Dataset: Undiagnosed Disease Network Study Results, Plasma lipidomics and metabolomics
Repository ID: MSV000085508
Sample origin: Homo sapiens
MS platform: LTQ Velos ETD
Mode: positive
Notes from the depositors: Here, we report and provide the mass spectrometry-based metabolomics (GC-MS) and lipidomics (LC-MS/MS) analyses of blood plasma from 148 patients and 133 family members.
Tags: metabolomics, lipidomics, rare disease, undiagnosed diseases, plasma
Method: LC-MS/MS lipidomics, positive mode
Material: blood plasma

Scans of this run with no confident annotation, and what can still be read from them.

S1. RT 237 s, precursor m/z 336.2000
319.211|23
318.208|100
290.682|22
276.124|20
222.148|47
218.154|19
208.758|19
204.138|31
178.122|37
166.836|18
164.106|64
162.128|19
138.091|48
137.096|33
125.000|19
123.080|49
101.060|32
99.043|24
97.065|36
Tentative composition C15H30NO7+. Another ion of the same compound would help confirm this.
Peak assignments: m/z 97.065 C6H9O+ | m/z 99.043 C5H7O2+ | m/z 101.060 C5H9O2+ | m/z 123.080 C8H11O+ | m/z 137.096 C9H13O+ | m/z 138.091 C8H12NO+ | m/z 162.128 C11H16N+ | m/z 164.106 C10H14NO+ | m/z 178.122 C11H16NO+ | m/z 204.138 C13H18NO+ | m/z 218.154 C14H20NO+ | m/z 222.148 C13H20NO2+

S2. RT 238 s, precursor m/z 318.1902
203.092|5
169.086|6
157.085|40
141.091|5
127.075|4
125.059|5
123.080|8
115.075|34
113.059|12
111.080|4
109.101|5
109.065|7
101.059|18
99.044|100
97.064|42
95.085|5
Likely formula C15H24O6 ([M+NH4]+, ion C15H28NO6+).
Chance of each structure for C15H24O6 [M+NH4]+: CC=COC1C(C2COC(C)(C)O2)OC2OC(C)(C)OC21 11% | something else 89%
Peak assignments: m/z 95.085 C7H11+ | m/z 97.064 C6H9O+ | m/z 99.044 C5H7O2+ | m/z 101.059 C5H9O2+ | m/z 109.065 C7H9O+ | m/z 109.101 C8H13+ | m/z 111.080 C7H11O+ | m/z 113.059 C6H9O2+ | m/z 115.075 C6H11O2+ | m/z 123.080 C8H11O+ | m/z 125.059 C7H9O2+ | m/z 127.075 C7H11O2+ | m/z 141.091 C8H13O2+ | m/z 157.085 C8H13O3+ | m/z 169.086 C9H13O3+

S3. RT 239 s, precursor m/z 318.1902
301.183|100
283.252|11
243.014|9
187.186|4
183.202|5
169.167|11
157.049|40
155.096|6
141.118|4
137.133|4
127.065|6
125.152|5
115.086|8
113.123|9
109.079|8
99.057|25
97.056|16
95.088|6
Tentative composition C15H28NO6+. A better scan would help confirm this. Some main peaks are unassigned, so the spectrum may be mixed.

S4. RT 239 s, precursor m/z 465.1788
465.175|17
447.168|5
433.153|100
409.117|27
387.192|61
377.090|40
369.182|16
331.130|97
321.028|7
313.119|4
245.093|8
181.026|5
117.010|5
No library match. Formula candidates: C20H35O8P2+ 0.80. If right, neutral C20H34O8P2, [M+H]+. Under C20H35O8P2+: main product ions: 447.168 C20H33O7P2+, 433.153 C19H31O7P2+, 409.117 C16H27O8P2+, 377.090 C15H23O7P2+, 369.182 C19H30O5P+, 321.028 C11H15O7P2+, 313.119 C15H22O5P+, 245.093 C11H18O4P+, 181.026 C5H10O5P+. Neutral losses: CH4O to 433.153, C4H8 to 409.117.

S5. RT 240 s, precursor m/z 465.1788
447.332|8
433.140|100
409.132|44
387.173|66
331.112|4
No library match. Formula candidates: C21H29N4O6S+ 0.23.

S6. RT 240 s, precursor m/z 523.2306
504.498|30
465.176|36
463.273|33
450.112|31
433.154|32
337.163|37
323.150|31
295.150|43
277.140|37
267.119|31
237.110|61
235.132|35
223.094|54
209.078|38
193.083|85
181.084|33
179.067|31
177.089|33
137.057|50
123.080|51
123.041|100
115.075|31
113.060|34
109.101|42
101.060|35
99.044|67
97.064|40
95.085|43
Tentative composition C28H36NaO8+. A better scan would help confirm this.
Peak assignments: m/z 95.085 C7H11+ | m/z 97.064 C6H9O+ | m/z 99.044 C5H7O2+ | m/z 101.060 C5H9O2+ | m/z 109.101 C8H13+ | m/z 113.060 C6H9O2+ | m/z 115.075 C6H11O2+ | m/z 123.041 C5H8NaO2+ | m/z 123.080 C8H11O+ | m/z 137.057 C6H10NaO2+ | m/z 179.067 C8H12NaO3+ | m/z 181.084 C8H14NaO3+ | m/z 193.083 C9H14NaO3+ | m/z 209.078 C9H14NaO4+ | m/z 223.094 C10H16NaO4+ | m/z 235.132 C14H19O3+ | m/z 237.110 C11H18NaO4+ | m/z 267.119 C12H20NaO5+ | m/z 277.140 C14H22NaO4+ | m/z 295.150 C14H24NaO5+ | m/z 337.163 C18H25O6+

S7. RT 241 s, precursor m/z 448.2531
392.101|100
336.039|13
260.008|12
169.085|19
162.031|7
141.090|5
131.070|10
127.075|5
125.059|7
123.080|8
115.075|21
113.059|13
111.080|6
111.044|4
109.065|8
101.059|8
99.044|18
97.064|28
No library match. No formula scored well. Small ions: 141.090 C8H13O2+, 131.070 C6H11O3+, 125.059 C7H9O2+, 123.080 C8H11O+, 115.075 C6H11O2+, 113.059 C6H9O2+, 111.080 C7H11O+, 109.065 C7H9O+, 101.059 C5H9O2+, 99.044 C5H7O2+, 97.064 C6H9O+.

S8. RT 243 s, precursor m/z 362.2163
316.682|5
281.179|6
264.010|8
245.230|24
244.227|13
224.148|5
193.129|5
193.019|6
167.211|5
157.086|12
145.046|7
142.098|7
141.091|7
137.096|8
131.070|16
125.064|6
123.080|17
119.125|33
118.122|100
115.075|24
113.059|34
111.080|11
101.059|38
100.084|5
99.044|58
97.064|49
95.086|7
The ion is C17H32NO7+. A better scan would help confirm this.
Peak assignments: m/z 95.086 C7H11+ | m/z 97.064 C6H9O+ | m/z 99.044 C5H7O2+ | m/z 101.059 C5H9O2+ | m/z 111.080 C7H11O+ | m/z 113.059 C6H9O2+ | m/z 115.075 C6H11O2+ | m/z 123.080 C8H11O+ | m/z 131.070 C6H11O3+ | m/z 137.096 C9H13O+ | m/z 141.091 C8H13O2+ | m/z 157.086 C8H13O3+ | m/z 224.148 C9H22NO5+ | m/z 244.227 C14H30NO2+

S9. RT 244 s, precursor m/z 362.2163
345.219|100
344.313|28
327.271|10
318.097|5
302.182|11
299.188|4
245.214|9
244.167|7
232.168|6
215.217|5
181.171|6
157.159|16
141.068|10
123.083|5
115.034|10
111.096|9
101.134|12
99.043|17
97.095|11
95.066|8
The ion is C17H32NO7+. A better scan would help confirm this. Some main peaks are unassigned, so the spectrum may be mixed.

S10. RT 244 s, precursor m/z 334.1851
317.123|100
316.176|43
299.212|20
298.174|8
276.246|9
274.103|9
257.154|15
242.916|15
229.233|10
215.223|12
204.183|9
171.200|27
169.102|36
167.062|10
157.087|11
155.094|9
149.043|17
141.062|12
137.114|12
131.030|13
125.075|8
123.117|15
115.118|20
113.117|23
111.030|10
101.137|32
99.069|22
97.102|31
The ion is C15H28NO7+. A better scan would help confirm this.

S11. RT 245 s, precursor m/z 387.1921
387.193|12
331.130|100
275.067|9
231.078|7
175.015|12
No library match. Formula candidates: C19H32O6P+ 0.51. Under C19H32O6P+: assigned ions: 331.130 C15H24O6P+, 275.067 C11H16O6P+, 231.078 C10H16O4P+, 175.015 C6H8O4P+. Neutral losses: C4H8 to 331.130.

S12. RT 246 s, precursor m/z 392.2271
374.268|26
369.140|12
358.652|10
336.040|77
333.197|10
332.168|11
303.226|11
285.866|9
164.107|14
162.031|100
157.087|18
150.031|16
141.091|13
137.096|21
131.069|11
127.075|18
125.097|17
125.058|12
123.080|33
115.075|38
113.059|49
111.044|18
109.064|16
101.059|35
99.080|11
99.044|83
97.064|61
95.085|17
Tentative composition C18H34NO8+. A better scan would help confirm this.
Peak assignments: m/z 95.085 C7H11+ | m/z 97.064 C6H9O+ | m/z 99.044 C5H7O2+ | m/z 99.080 C6H11O+ | m/z 101.059 C5H9O2+ | m/z 109.064 C7H9O+ | m/z 111.044 C6H7O2+ | m/z 113.059 C6H9O2+ | m/z 115.075 C6H11O2+ | m/z 123.080 C8H11O+ | m/z 125.097 C8H13O+ | m/z 127.075 C7H11O2+ | m/z 131.069 C6H11O3+ | m/z 137.096 C9H13O+ | m/z 141.091 C8H13O2+ | m/z 150.031 C8H6O3+• | m/z 162.031 C9H6O3+• | m/z 164.107 C10H14NO+

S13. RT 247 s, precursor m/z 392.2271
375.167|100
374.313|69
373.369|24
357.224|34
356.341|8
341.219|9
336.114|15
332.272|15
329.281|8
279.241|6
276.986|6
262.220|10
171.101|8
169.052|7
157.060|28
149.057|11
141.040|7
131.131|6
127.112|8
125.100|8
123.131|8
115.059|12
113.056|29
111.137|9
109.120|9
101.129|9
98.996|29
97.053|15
Tentative composition C18H34NO8+. A better scan would help confirm this. Some main peaks are unassigned, so the spectrum may be mixed.

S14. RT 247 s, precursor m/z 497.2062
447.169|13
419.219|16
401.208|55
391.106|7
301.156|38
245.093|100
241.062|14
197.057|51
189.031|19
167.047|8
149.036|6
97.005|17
Tentative composition C21H39O9P2+.
Peak assignments: m/z 97.005 CH6O3P+ | m/z 149.036 C5H10O3P+ | m/z 167.047 C5H12O4P+ | m/z 189.031 C7H10O4P+ | m/z 197.057 C6H14O5P+ | m/z 241.062 C11H14O4P+ | m/z 245.093 C11H18O4P+ | m/z 301.156 C15H26O4P+ | m/z 401.208 C20H34O6P+ | m/z 447.169 C20H33O7P2+

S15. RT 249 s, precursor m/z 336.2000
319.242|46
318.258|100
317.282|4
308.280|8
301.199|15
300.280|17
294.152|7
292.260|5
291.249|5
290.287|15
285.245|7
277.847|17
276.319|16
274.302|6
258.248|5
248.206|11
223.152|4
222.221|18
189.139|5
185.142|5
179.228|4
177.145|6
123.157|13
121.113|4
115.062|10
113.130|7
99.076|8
Tentative composition C15H30NO7+. Another ion of the same compound would help confirm this. Some main peaks are unassigned, so the spectrum may be mixed.
